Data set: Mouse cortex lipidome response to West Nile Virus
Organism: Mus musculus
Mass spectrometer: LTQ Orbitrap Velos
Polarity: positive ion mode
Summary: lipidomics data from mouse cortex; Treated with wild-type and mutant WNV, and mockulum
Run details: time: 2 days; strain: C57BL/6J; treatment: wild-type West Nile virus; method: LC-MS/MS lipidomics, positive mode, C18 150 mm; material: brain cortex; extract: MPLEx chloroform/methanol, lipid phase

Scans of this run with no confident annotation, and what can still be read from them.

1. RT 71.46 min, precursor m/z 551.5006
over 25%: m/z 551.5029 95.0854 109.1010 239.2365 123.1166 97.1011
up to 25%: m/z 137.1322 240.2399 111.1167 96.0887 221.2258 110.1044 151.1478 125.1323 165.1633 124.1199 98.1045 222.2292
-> Composition C35H67O4+; not identified further.
Fragment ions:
95.0854: C7H11+
97.1011: C7H13+
109.1010: C8H13+
111.1167: C8H15+
123.1166: C9H15+
125.1323: C9H17+
137.1322: C10H17+
151.1478: C11H19+
165.1633: C12H21+
221.2258: C16H29+
239.2365: C16H31O+
551.5029: C35H67O4+ precursor

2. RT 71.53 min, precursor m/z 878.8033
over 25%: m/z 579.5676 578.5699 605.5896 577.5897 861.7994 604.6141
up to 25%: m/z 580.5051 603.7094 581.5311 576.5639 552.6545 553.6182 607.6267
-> Ion formula probably C55H106NO6+.

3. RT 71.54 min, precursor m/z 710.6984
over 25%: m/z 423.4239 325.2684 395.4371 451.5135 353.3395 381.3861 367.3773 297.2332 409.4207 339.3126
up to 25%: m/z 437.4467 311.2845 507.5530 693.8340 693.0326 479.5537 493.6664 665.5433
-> Ion formula probably C45H92NO4+.
